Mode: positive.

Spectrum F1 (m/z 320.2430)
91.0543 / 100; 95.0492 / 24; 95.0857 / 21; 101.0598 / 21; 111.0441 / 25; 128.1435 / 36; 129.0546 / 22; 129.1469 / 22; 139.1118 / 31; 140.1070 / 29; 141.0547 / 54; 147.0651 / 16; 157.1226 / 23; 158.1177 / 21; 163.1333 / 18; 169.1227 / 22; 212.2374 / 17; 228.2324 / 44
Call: Ion formula probably C16H34NO5+. Another ion of the same compound would help confirm this. Eluted at 8.0 min.

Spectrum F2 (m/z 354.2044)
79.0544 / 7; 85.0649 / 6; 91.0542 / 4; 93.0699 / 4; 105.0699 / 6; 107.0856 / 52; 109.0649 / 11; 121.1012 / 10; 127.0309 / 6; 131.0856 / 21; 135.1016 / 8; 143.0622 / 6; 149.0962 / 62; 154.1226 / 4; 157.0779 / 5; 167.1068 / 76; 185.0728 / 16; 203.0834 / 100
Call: Fragments with one fitting formula: 167.1068 C10H15O2+, 149.0962 C10H13O+, 131.0856 C10H11+, 109.0649 C7H9O+, 107.0856 C8H11+. Eluted at 8.1 min.

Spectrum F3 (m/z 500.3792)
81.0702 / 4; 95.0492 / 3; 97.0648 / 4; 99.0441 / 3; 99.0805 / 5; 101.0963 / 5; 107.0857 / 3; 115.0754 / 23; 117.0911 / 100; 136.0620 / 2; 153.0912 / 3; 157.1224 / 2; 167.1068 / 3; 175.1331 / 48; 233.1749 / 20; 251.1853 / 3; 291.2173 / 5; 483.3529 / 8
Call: Peaks explained: 175.1331 C9H19O3+, 117.0911 C6H13O2+. Likely PPG (8), CC(O)COC(C)COC(C)COC(C)COC(C)COC(C)COC(C)COC(C)CO (C24H50O9, [M+NH4]+). Class: Organooxygen compounds. Eluted at 8.0 min.
Chance of each structure for C24H50O9 [M+NH4]+: PPG (8), CC(O)COC(C)COC(C)COC(C)COC(C)COC(C)COC(C)COC(C)CO (0.75) | OCCCOCCCOCCCOCCCOCCCOCCCOCCCOCCCO (0.05) | CC(O)COC(C)COC(C)COC(C)COCC(C)OCC(C)OCC(C)OCC(C)O (0.04) | other (0.16)

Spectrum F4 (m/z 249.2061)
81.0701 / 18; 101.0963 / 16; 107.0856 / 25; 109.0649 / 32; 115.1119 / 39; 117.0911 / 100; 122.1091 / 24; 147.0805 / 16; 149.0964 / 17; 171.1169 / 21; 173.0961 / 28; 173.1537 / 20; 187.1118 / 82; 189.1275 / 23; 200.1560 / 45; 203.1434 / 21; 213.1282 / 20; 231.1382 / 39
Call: C13H29O4+; most likely C13H28O4 as [M+H]+. No structure assigned. Eluted at 8.1 min.

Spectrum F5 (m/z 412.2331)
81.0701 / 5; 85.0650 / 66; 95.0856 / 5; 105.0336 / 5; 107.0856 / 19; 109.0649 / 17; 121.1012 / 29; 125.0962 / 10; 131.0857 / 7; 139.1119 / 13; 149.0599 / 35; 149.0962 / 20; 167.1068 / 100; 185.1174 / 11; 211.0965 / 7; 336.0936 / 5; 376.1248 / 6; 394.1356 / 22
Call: C21H34NO7+; most likely C21H30O7 as [M+NH4]+. No structure assigned. Eluted at 8.0 min.

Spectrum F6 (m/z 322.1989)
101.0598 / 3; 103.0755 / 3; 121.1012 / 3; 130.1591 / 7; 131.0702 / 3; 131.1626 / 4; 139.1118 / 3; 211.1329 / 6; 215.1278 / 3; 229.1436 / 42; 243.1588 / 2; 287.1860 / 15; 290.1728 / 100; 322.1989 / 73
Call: Ion formula probably C16H29NNaO4+. Eluted at 8.0 min.

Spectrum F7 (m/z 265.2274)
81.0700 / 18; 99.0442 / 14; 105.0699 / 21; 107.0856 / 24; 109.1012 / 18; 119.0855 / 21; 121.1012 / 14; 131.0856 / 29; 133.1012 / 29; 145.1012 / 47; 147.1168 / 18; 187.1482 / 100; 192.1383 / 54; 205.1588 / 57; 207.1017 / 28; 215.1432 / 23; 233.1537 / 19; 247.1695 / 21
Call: Formula candidates: C16H29N2O+, score 0.32. Fragments with one fitting formula: 133.1012 C10H13+, 119.0855 C9H11+, 109.1012 C8H13+, 107.0856 C8H11+, 105.0699 C8H9+. Eluted at 8.0 min.

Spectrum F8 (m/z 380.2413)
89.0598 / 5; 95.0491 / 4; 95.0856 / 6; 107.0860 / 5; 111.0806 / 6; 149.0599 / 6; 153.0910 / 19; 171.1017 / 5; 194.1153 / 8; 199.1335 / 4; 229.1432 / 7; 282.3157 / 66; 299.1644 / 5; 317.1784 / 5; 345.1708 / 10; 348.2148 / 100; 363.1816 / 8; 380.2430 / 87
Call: C19H35NNaO5+; most likely C19H35NO5 as [M+Na]+. No structure assigned. Eluted at 8.0 min.

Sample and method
Source given for the study: environmental samples
Instrument: Q Exactive
Study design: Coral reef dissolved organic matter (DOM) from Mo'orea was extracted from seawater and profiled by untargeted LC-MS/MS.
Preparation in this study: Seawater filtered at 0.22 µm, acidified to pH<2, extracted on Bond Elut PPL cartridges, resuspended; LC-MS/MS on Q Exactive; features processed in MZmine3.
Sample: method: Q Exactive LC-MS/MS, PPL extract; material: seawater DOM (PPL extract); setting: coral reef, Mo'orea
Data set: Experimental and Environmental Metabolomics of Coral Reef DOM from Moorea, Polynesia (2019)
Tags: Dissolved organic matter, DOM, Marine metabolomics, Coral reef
